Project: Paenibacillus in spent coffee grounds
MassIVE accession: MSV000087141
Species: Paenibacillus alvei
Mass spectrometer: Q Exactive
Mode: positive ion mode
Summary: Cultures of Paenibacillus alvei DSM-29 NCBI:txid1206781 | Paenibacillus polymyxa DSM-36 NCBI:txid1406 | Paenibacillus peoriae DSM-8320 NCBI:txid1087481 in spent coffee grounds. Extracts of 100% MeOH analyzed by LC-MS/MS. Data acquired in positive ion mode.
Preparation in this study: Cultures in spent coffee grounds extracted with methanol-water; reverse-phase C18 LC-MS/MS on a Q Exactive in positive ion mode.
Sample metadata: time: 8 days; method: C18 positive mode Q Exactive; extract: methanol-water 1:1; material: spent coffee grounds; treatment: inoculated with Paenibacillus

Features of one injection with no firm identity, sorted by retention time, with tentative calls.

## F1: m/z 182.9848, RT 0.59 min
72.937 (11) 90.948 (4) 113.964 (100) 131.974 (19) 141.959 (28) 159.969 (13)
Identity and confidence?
Reads as inorganic or metal-containing ion. Confidence 0.80.

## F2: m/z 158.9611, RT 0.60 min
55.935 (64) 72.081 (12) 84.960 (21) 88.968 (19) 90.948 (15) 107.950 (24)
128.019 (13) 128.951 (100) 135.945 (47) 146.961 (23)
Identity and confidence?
Reads as inorganic or metal-containing ion. Confidence 0.80.

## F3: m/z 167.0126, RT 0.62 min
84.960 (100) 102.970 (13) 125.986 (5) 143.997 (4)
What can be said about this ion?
Probably not a sample metabolite as such: calcium adduct ion, CaC5H7N2O2+. Confidence 0.89.

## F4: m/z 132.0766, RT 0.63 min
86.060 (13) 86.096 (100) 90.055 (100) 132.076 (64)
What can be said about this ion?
Likely Creatine, CN(CC(=O)O)C(=N)N (C4H9N3O2, [M+H]+).

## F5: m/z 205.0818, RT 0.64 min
69.034 (29)(C4H5O+ (loss of C3H8N2O4)) 81.034 (73)(C5H5O+ (loss of C2H8N2O4)) 84.044 (41)(C4H6NO+ (loss of C3H7NO4)) 99.044 (37)(C5H7O2+ (loss of C2H6N2O3)) 102.055 (28)(C4H8NO2+ (loss of C3H5NO3)) 130.050 (100)(C5H8NO3+ (loss of C2H5NO2))
146.060 (51) 148.060 (75)(C5H10NO4+ (loss of C2H3NO)) 170.045 (65)(C7H8NO4+ (loss of H2O + NH3)) 188.070 (63)
Identity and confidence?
[M+H]+ of C7H12N2O5; probably glycyl-glutamate, NCC(=O)NC(CCC(=O)O)C(=O)O or a near isomer. Confidence 0.74.
Possible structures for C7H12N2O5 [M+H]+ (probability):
  glycyl-glutamate, NCC(=O)NC(CCC(=O)O)C(=O)O (0.74)
  something else (0.26)

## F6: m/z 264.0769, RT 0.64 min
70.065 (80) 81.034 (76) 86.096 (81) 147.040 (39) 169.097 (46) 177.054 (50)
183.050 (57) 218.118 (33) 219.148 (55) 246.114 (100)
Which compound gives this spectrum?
By mass alone: 81.034 C5H5O+, 70.065 C4H8N+. Often a marker: 70.065 (proline immonium); isomers are possible.

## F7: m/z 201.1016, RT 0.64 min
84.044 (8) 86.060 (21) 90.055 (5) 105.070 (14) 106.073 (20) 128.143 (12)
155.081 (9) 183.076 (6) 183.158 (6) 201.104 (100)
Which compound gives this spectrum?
By mass alone: 105.070 C8H9+, 86.060 C4H8NO+, 84.044 C4H6NO+. Often a marker: 84.044 (glutamate or glutamine fragment); isomers are possible.

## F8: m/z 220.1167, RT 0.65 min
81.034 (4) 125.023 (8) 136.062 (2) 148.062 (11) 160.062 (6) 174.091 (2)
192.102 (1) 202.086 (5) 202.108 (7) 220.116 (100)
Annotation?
By mass alone: 160.062 C7H6N5+, 148.062 C6H6N5+.

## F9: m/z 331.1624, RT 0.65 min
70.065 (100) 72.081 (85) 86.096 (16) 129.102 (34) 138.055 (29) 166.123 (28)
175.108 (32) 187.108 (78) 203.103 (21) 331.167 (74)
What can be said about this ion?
By mass alone: 166.123 C10H16NO+, 138.055 C7H8NO2+, 129.102 C6H13N2O+, 86.096 C5H12N+, 72.081 C4H10N+, 70.065 C4H8N+. Often a marker: 86.096 (leucine or isoleucine immonium), 70.065 (proline immonium); isomers are possible.

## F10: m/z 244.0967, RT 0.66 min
70.065 (15)(C4H8N+ (loss of C10H6O3)) 108.044 (7)(C6H6NO+ (loss of C8H8O2)) 122.060 (5)(C7H8NO+ (loss of C7H6O2)) 123.044 (10)(C7H7O2+ (loss of C7H7NO)) 126.055 (3)(C6H8NO2+ (loss of C8H6O)) 127.086 (18)
155.081 (8) 187.108 (5) 229.110 (4) 244.097 (100)(C14H14NO3+ precursor)
What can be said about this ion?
Tentative composition C14H14NO3+. A better scan would help confirm this. Confidence 0.89.

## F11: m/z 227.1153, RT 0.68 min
70.065 (20)(C4H8N+ (loss of C5H7N3O3)) 110.071 (100)(C5H8N3+ (loss of C4H7NO3)) 122.071 (14)(C6H8N3+ (loss of C3H7NO3)) 156.077 (65)(C6H10N3O2+ (loss of C3H5NO)) 164.082 (18)(C8H10N3O+ (loss of CH5NO2)) 180.077 (10)(C8H10N3O2+ (loss of CH5NO))
181.109 (12)(C8H13N4O+ (loss of CH2O2)) 209.090 (14) 210.087 (45)(C9H12N3O3+ (loss of NH3)) 227.114 (21)(C9H15N4O3+ precursor)
Best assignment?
Tentatively Carnosine, NCCC(=O)NC(Cc1cnc[nH]1)C(=O)O or a related isomer (C9H14N4O3, [M+H]+). Confidence 0.56.
Possible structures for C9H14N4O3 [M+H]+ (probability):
  Carnosine, NCCC(=O)NC(Cc1cnc[nH]1)C(=O)O (0.27)
  Alanylhistidine, CC(N)C(=O)NC(Cc1cnc[nH]1)C(=O)O (0.07)
  something else (0.66)

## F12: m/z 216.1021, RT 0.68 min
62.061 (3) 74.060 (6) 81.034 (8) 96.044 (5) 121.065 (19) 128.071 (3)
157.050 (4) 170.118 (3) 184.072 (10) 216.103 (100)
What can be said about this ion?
By mass alone: 121.065 C8H9O+, 96.044 C5H6NO+, 81.034 C5H5O+.

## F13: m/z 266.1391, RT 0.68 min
99.044 (4)(C5H7O2+ (loss of C9H13NO2)) 137.046 (14) 162.022 (7) 163.039 (7)(C9H7O3+ (loss of C5H13NO)) 207.065 (100)(C11H11O4+ (loss of C3H9N)) 266.139 (41)(C14H20NO4+ precursor)
Identity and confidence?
[M]+ of C14H20NO4; probably Caffeoylcholine, C[N+](C)(C)CCOC(=O)C=Cc1ccc(O)c(O)c1 or a near isomer. Confidence 0.78.
Possible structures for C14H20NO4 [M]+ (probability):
  Caffeoylcholine, C[N+](C)(C)CCOC(=O)C=Cc1ccc(O)c(O)c1 (0.24)
  something else (0.76)

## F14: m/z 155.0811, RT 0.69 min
70.065 (17)(C4H8N+ (loss of C3H3NO2)) 72.937 (5) 82.014 (4) 82.065 (5)(C5H8N+ (loss of C2H3NO2)) 99.092 (4)(C5H11N2+ (loss of C2O2)) 100.024 (12)
113.964 (13) 127.087 (15)(C6H11N2O+ (loss of CO)) 137.071 (3)(C7H9N2O+ (loss of H2O)) 155.081 (100)(C7H11N2O2+ precursor)
Best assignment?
[M+H]+ of C7H10N2O2; probably Cyclo-prolylglycine, O=C1NCC(=O)N2CCCC12 or a near isomer. Likely class: Carboxylic acids and derivatives. Confidence 0.77.
Possible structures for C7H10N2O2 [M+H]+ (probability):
  Cyclo-prolylglycine, O=C1NCC(=O)N2CCCC12 (0.77)
  3-prop-2-enylpiperazine-2,5-dione, C=CCC1NC(=O)CNC1=O (0.10)
  3-propan-2-ylidenepiperazine-2,5-dione, CC(C)=C1NC(=O)CNC1=O (0.05)
  something else (0.08)

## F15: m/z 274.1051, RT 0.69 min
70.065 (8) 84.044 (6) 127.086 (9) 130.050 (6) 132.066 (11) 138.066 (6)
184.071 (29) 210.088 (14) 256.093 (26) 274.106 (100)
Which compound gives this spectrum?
By mass alone: 138.066 C6H8N3O+, 132.066 C5H10NO3+, 130.050 C5H8NO3+, 127.086 C6H11N2O+, 84.044 C4H6NO+, 70.065 C4H8N+. Often a marker: 84.044 (glutamate or glutamine fragment), 70.065 (proline immonium); isomers are possible.
